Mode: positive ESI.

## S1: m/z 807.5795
357.281:44[C24H37O2+] 358.285:15 415.285:100 416.287:30 417.293:3 431.248:8[C25H35O6+] 433.294:16 434.296:6 449.260:14 450.262:7 805.534:6
Interpretation: Tentative composition C48H80NaO8+. This scan alone may not settle the call. It comes off at 8.3 min.

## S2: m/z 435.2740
133.102:16[C10H13+] 135.117:10[C10H15+] 147.117:16[C11H15+] 149.134:19[C11H17+] 161.133:14[C12H17+] 163.152:11 175.150:17[C13H19+] 189.166:11 201.164:19[C15H21+] 255.210:10[C19H27+] 333.240:20[C21H33O3+] 334.247:10 357.275:10[C24H37O2+ (CH2O4 lost)] 375.251:11[C23H35O4+ (C2H4O2 lost)] 383.333:13 401.342:28 433.257:12 435.273:100[C25H39O6+ precursor]
Interpretation: Tentative composition C25H39O6+. It comes off at 8.3 min.

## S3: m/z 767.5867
163.148:10[C12H19+] 237.223:11[C16H29O+] 337.253:14[C24H33O+] 355.262:39[C24H35O2+] 357.281:100[C24H37O2+] 358.283:25 359.223:10[C22H31O4+] 373.273:14[C24H37O3+] 374.284:10 375.253:10[C23H35O4+] 376.251:30 377.266:34[C23H37O4+] 397.309:16[C27H41O2+] 415.322:16[C27H43O3+] 431.250:14 447.250:11 449.255:18[C25H37O7+] 749.461:10
Interpretation: Tentative composition C48H79O7+. It comes off at 8.4 min.
Chance of each structure for C48H78O7 [M+H]+: 0.07 CC(CCC(=O)OC1CCC2(C)C(C1)CC(O)C1C2CCC2(C)C(C(C)CCC(=O)O)CCC12)C1CCC2C3C(O)CC4CC(O)CCC4(C)C3CCC12C | 0.04 CC(CCC(=O)OC1CCC2(C)C(CCC3C2CC(O)C2(C)C(C(C)CCC(=O)O)CCC32)C1)C1CCC2C3CCC4CC(O)CCC4(C)C3CC(O)C12C | 0.89 none of these

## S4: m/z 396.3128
95.088:13 105.071:23[C8H9+] 109.103:12 119.086:27[C9H11+] 123.117:16[C9H15+] 137.133:13[C10H17+] 144.103:27[C7H14NO2+] 147.119:12 153.128:13[C10H17O+] 159.114:13 161.135:13 175.148:18[C13H19+] 185.137:15 195.141:12 217.199:12 227.181:13 357.280:18 396.313:100[C23H42NO4+ precursor]
Interpretation: Tentative composition C23H42NO4+. It comes off at 8.4 min.

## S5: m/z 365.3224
107.088:37 119.087:34[C9H11+] 121.103:29 131.085:37[C10H11+] 143.086:29[C11H11+] 145.101:85[C11H13+] 147.117:55[C11H15+] 157.101:40[C12H13+] 159.118:81[C12H15+] 171.120:35 173.133:48[C13H17+] 185.134:36[C14H17+] 199.149:31[C15H19+] 213.166:33[C16H21+] 215.178:31[C16H23+] 227.183:35 253.193:49[C19H25+] 365.322:100[C27H41+ precursor]
Interpretation: Tentative composition C27H41+. Class: Steroids and steroid derivatives. It comes off at 8.4 min.
Chance of each structure for C27H44O2 [M+H-2H2O]+: 0.11 CC(C)=CCCC(C)C1CCC2C3CC=C4CC(O)CCC4(C)C3CC(O)C12C | 0.03 CC(C)=CCCC(C)C1CCC2=C3C(O)CC4CC(O)CCC4(C)C3CCC21C (in silico) | 0.86 none of these

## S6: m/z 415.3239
107.086:12[C8H11+] 119.086:11[C9H11+] 133.102:12[C10H13+] 145.102:23[C11H13+] 147.117:18[C11H15+] 159.117:25[C12H15+] 171.117:11[C13H15+] 173.133:12[C13H17+] 185.133:11[C14H17+] 199.149:15[C15H19+] 213.165:26[C16H21+] 227.181:20[C17H23+] 241.196:16[C18H25+] 254.204:13 255.211:17[C19H27+] 289.218:11[C19H29O2+] 397.313:100[C27H41O2+ (H2O lost)] 398.315:31
Interpretation: [M+H-2H2O]+ of C27H46O5; probably trihydroxycholestanoic acid, CC(CCCC(C)C1CCC2C3C(O)CC4CC(O)CCC4(C)C3CC(O)C12C)C(=O)O or a near isomer. It comes off at 8.5 min.
Chance of each structure for C27H46O5 [M+H-2H2O]+: 0.21 trihydroxycholestanoic acid, CC(CCCC(C)C1CCC2C3C(O)CC4CC(O)CCC4(C)C3CC(O)C12C)C(=O)O | 0.06 CC(CCCC(C)C1CC(O)C2C3C(O)CC4CC(O)CCC4(C)C3CCC12C)C(=O)O | 0.04 CCC1C(O)C2C(CC(O)C3(C)C(C(C)CC(C)C(=O)O)CCC23)C2(C)CCC(O)CC12 | 0.69 none of these

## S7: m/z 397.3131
105.071:22[C8H9+] 107.086:21[C8H11+] 119.087:23[C9H11+] 133.103:25 145.102:41[C11H13+] 147.117:43[C11H15+] 157.101:16[C12H13+] 159.119:39[C12H15+] 161.134:31[C12H17+] 199.148:20[C15H19+] 213.164:30[C16H21+] 214.169:15 227.181:25[C17H23+] 241.196:17[C18H25+] 255.211:25[C19H27+] 289.217:18[C19H29O2+] 303.236:15 397.311:100[C27H41O2+ precursor]
Interpretation: Likely formula C27H44O4 ([M+H-2H2O]+, ion C27H41O2+). It comes off at 8.5 min.

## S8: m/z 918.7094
397.313:75[C27H41O2+] 398.315:20 399.318:5 415.323:100[C27H43O3+] 416.327:23 417.329:4 433.333:5[C27H45O4+] 466.354:3 468.371:61[C27H50NO5+] 469.374:17 470.381:5 473.326:15[C29H45O5+]
Interpretation: Tentative composition C54H96NO10+. Another ion of the same compound would help confirm this. It comes off at 8.5 min.

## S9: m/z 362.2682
133.108:7 147.118:12[C11H15+] 157.102:15[C12H13+] 159.118:9[C12H15+] 161.135:6 169.104:6 173.131:8[C13H17+] 183.068:6 184.127:7 195.112:7 200.142:6[C14H18N+] 255.213:7[C19H27+] 280.220:6 281.236:6 301.227:7 347.277:8 360.257:10 362.268:100[C22H36NO3+ precursor]
Interpretation: Tentative composition C22H36NO3+. It comes off at 8.5 min.

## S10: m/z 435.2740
105.069:23[C8H9+] 107.086:29[C8H11+] 109.103:22 119.086:19[C9H11+] 147.119:23[C11H15+] 159.118:25[C12H15+] 161.135:30 173.133:21[C13H17+] 175.149:20[C13H19+] 201.166:18[C15H21+] 213.163:31[C16H21+] 235.170:23[C15H23O2+] 255.217:20 333.242:20[C21H33O3+] 375.253:18[C23H35O4+ (C2H4O2 lost)] 397.310:74 398.319:55 435.274:100[C25H39O6+ precursor]
Interpretation: Tentative composition C25H39O6+. It comes off at 8.6 min.

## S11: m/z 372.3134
109.102:6[C8H13+] 131.085:5[C10H11+] 133.101:7[C10H13+] 144.102:33[C7H14NO2+] 157.102:5[C12H13+] 159.118:5[C12H15+] 171.118:5[C13H15+] 175.148:5[C13H19+] 199.149:5[C15H19+] 211.207:21[C14H27O+] 227.180:8 229.220:7 254.204:7 273.182:6 313.239:33[C18H33O4+ (C3H9N lost)] 314.243:8 355.264:16 372.313:100[C21H42NO4+ precursor]
Interpretation: Tentative composition C21H42NO4+. It comes off at 8.6 min.

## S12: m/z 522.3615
107.087:8[C8H11+] 120.082:57[C8H10N+] 135.118:8[C10H15+] 161.132:17[C12H17+] 166.087:100[C9H12NO2+] 167.091:16 175.149:9[C13H19+] 184.073:15 187.148:8[C14H19+] 189.164:10[C14H21+] 201.164:11[C15H21+] 215.180:11[C16H23+] 248.129:8[C14H18NO3+] 255.214:7[C19H27+] 321.257:13[C24H33+] 339.271:23[C24H35O+] 340.273:10 504.353:14[C33H46NO3+ (H2O lost)]
Interpretation: [M+H-H2O]+ of C33H49NO5; probably Phenylalanine conjugated chenodeoxycholic acid, CC(CCC(=O)NC(Cc1ccccc1)C(=O)O)C1CCC2C3C(O)CC4CC(O)CCC4(C)C3CCC12C or a near isomer. It comes off at 8.6 min.
Chance of each structure: 0.10 Phe-DCA, CC(CCC(=O)NC(Cc1ccccc1)C(=O)O)C1CCC2C3CCC4CC(O)CCC4(C)C3CC(O)C12C as [M+H-H2O]+ | 0.09 CC(CCC(=O)NC(Cc1ccccc1)C(=O)O)C1CCC2C3CC=C4CC(O)CCC4(C)C3CCC12C as [M+H]+ | 0.05 Phenylalanine conjugated chenodeoxycholic acid, CC(CCC(=O)NC(Cc1ccccc1)C(=O)O)C1CCC2C3C(O)CC4CC(O)CCC4(C)C3CCC12C as [M+H-H2O]+ | 0.76 none of these

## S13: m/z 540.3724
120.081:55[C8H10N+] 121.084:5 149.133:6[C11H17+] 161.133:7[C12H17+] 166.087:100[C9H12NO2+] 167.090:11 175.148:9[C13H19+] 177.128:7[C12H17O+] 185.134:6[C14H17+] 201.164:16[C15H21+] 215.180:11[C16H23+] 248.129:10[C14H18NO3+] 321.259:21[C24H33+] 322.261:5 339.270:32[C24H35O+] 340.273:10 504.350:38[C33H46NO3+ (2 H2O lost)] 505.353:14
Interpretation: [M+H]+ of C33H49NO5; best candidate, uncertain: Phe-DCA, CC(CCC(=O)NC(Cc1ccccc1)C(=O)O)C1CCC2C3CCC4CC(O)CCC4(C)C3CC(O)C12C. It comes off at 8.7 min.
Chance of each structure for C33H49NO5 [M+H]+: 0.65 Phe-DCA, CC(CCC(=O)NC(Cc1ccccc1)C(=O)O)C1CCC2C3CCC4CC(O)CCC4(C)C3CC(O)C12C | 0.04 Phenylalanine conjugated chenodeoxycholic acid, CC(CCC(=O)NC(Cc1ccccc1)C(=O)O)C1CCC2C3C(O)CC4CC(O)CCC4(C)C3CCC12C | 0.31 none of these

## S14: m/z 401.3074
135.118:30[C10H15+] 143.087:27[C11H11+] 145.102:49[C11H13+] 147.117:26[C11H15+] 157.104:34 159.117:49[C12H15+] 171.117:34[C13H15+] 173.134:33[C13H17+] 199.150:43 209.134:26[C16H17+] 211.149:36[C16H19+] 213.164:66[C16H21+] 227.144:43[C16H19O+] 227.180:41[C17H23+] 239.181:28[C18H23+] 337.255:31[C24H33O+ (C2H8O2 lost)] 383.297:100[C26H39O2+ (H2O lost)] 383.331:43
Interpretation: [M+H-2H2O]+ of C26H44O5; best candidate, uncertain: CCOC(=O)CCC(C)C1CCC2C3C(O)CC4CC(O)CCC4(C)C3CC(O)C12C. Class: Steroids and steroid derivatives. It comes off at 8.7 min.
Chance of each structure for C26H44O5 [M+H-2H2O]+: 0.67 CCOC(=O)CCC(C)C1CCC2C3C(O)CC4CC(O)CCC4(C)C3CC(O)C12C | 0.03 Dihomocholic acid, CC(CCCCC(=O)O)C1CCC2C3C(O)CC4CC(O)CCC4(C)C3CC(O)C12C | 0.30 none of these

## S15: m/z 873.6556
135.118:4[C10H15+] 227.143:5[C16H19O+] 255.209:4 319.244:9[C24H31+] 337.254:18 338.258:3 383.296:100[C26H39O2+] 384.298:31 384.339:5 385.303:12 401.308:71[C26H41O3+] 402.311:15 402.344:8 435.270:17 436.278:8 438.197:4 439.281:11[C28H39O4+] 440.285:5
Interpretation: Tentative composition C52H89O10+. This scan alone may not settle the call. It comes off at 8.7 min.
Chance of each structure for C26H44O5 [2M+H]+: 0.30 CCOC(=O)CCC(C)C1CCC2C3C(O)CC4CC(O)CCC4(C)C3CC(O)C12C | 0.04 CCOC(=O)CCC(C)C1CCC2C3C(O)C(O)C4CC(O)CCC4(C)C3CCC12C | 0.03 CCOC1CCC2(C)C(C1)CC(O)C1C2CC(O)C2(C)C(C(C)CCC(=O)O)CCC12 | 0.63 none of these

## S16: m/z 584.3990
120.082:47[C8H10N+ phenylalanine immonium] 147.119:10 194.118:100[C11H16NO2+] 195.123:11 209.135:13[C16H17+] 213.166:11 227.145:12[C16H19O+] 229.159:9[C16H21O+] 276.161:9[C16H22NO3+] 295.206:7[C21H27O+] 295.241:9[C22H31+] 319.243:25[C24H31+] 337.254:57[C24H33O+] 338.259:21 456.330:10 530.366:35[C35H48NO3+ (3 H2O lost)] 531.367:12 548.376:8[C35H50NO4+ (2 H2O lost)]
Interpretation: Likely CCOC(=O)C(Cc1ccccc1)NC(=O)CCC(C)C1CCC2C3C(O)CC4CC(O)CCC4(C)C3CC(O)C12C (C35H53NO6, [M+H]+). It comes off at 8.7 min.
Chance of each structure for C35H53NO6 [M+H]+: 0.70 CCOC(=O)C(Cc1ccccc1)NC(=O)CCC(C)C1CCC2C3C(O)CC4CC(O)CCC4(C)C3CC(O)C12C | 0.30 none of these

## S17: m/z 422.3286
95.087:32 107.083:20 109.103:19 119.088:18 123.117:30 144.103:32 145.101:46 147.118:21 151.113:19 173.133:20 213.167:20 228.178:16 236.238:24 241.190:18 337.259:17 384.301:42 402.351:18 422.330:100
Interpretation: Tentative composition C25H44NO4+. It comes off at 8.8 min.

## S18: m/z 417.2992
97.103:5 106.051:37[C3H8NO3+] 116.034:15[C4H6NO3+] 135.117:9[C10H15+] 143.047:5[C5H7N2O3+] 145.061:100[C5H9N2O3+] 146.064:5 149.134:6[C11H17+] 163.073:18[C5H11N2O4+] 219.213:14[C16H27+] 237.222:46[C16H29O+] 238.226:9 266.249:32[C17H32NO+] 267.253:4 284.261:4[C17H34NO2+] 312.255:8[C18H34NO3+] 381.275:7[C21H37N2O4+ (2 H2O lost)] 399.289:5[C21H39N2O5+ (H2O lost)]
Interpretation: Likely formula C21H40N2O6 ([M+H]+, ion C21H41N2O6+). It comes off at 8.8 min.
Chance of each structure for C21H40N2O6 [M+H]+: 0.15 CCCCCCCCCCCCCC(O)CC(=O)NCC(=O)NC(CO)C(=O)O (in silico) | 0.06 CC(C)CCCCCCCCCCC(O)CC(=O)NCC(=O)NC(CO)C(=O)O (in silico) | 0.79 none of these

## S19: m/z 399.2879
107.086:43[C8H11+] 116.035:65 119.086:40[C9H11+] 145.062:100 159.117:65[C12H15+] 161.131:44[C12H17+] 172.134:45 173.135:82 199.149:44[C15H19+] 211.151:38 225.167:43 227.143:38[C16H19O+] 227.178:40[C17H23+] 239.180:38[C18H23+] 253.197:42[C19H25+] 254.206:43 283.242:52[C21H31+] 383.298:74
Interpretation: Tentative composition C26H39O3+. It comes off at 8.8 min.

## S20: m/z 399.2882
145.062:60 145.102:43[C11H13+] 147.116:77[C11H15+] 159.118:63[C12H15+] 161.134:50[C12H17+] 185.133:47[C14H17+] 187.149:46[C14H19+] 198.139:41 201.165:49[C15H21+] 213.165:48[C16H21+] 227.180:49[C17H23+] 241.195:40[C18H25+] 255.208:55[C19H27+] 281.227:62[C21H29+] 283.246:43 365.320:82 383.292:70 383.332:100
Interpretation: Tentative composition C26H39O3+. It comes off at 8.8 min.

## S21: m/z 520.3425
104.107:17[C5H14NO+] 120.082:4[C8H10N+] 125.001:8[C2H6O4P+] 166.086:8[C9H12NO2+] 184.074:100 185.076:7 502.325:3 504.345:5 520.345:11[C26H51NO7P+ precursor]
Interpretation: Likely formula C26H50NO7P ([M+H]+, ion C26H51NO7P+). It comes off at 8.8 min.

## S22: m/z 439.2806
107.087:12[C8H11+] 128.035:8[C5H6NO3+] 145.101:13[C11H13+] 147.118:17[C11H15+] 149.133:9[C11H17+] 157.109:10 159.117:17[C12H15+] 161.093:10 165.090:10 213.166:14[C16H21+] 255.214:9[C19H27+] 316.272:14 352.248:38 353.250:18 370.318:10 383.334:32 421.270:13[C21H38N2NaO5+ (H2O lost)] 439.279:100[C21H40N2NaO6+ precursor]
Interpretation: Likely formula C21H40N2O6 ([M+Na]+, ion C21H40N2NaO6+). Another ion of the same compound would help confirm this. It comes off at 8.8 min.

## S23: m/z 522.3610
95.089:8 104.109:20[C5H14NO+] 120.082:18[C8H10N+] 125.001:8[C2H6O4P+] 137.133:8[C10H17+] 148.002:7 149.130:7 159.116:8[C12H15+] 163.013:7 166.088:18[C9H12NO2+] 184.075:100 185.079:13 245.046:14 265.100:7 423.318:7 504.354:7 507.319:7 520.339:10
Interpretation: Tentative composition C26H53NO7P+. This scan alone may not settle the call. It comes off at 8.9 min.

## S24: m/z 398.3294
95.085:19[C7H11+] 121.102:16[C9H13+] 133.102:30[C10H13+] 135.117:17[C10H15+] 145.062:15 147.115:25[C11H15+] 149.133:16[C11H17+] 157.101:15[C12H13+] 199.149:16[C15H19+] 211.150:18[C16H19+] 213.165:18[C16H21+] 237.224:15[C16H29O+] 269.194:16 284.265:21 319.246:19 339.255:24[C20H35O4+ (C3H9N lost)] 383.340:15 398.330:100[C23H44NO4+ precursor]
Interpretation: Tentative composition C23H44NO4+. This scan alone may not settle the call. It comes off at 8.9 min.

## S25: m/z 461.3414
123.055:28[C6H7N2O+] 128.108:8[C7H14NO+] 137.045:6 141.066:25[C6H9N2O2+] 142.072:6 146.980:5 151.071:7[C4H11N2O4+] 161.132:7[C12H17+] 165.093:15[C10H13O2+] 179.080:5[C9H11N2O2+] 187.144:7[C9H19N2O2+] 199.103:5 203.183:5 215.173:6[C11H23N2O2+] 254.207:5 304.275:6 394.296:7[C23H40NO4+ (C4H5N lost)] 461.338:100[C27H45N2O4+ precursor]
Interpretation: Tentative composition C27H45N2O4+. This scan alone may not settle the call. It comes off at 9.0 min.

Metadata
The study covers: Homo sapiens, Rattus norvegicus
Acquired on: maXis
Preparation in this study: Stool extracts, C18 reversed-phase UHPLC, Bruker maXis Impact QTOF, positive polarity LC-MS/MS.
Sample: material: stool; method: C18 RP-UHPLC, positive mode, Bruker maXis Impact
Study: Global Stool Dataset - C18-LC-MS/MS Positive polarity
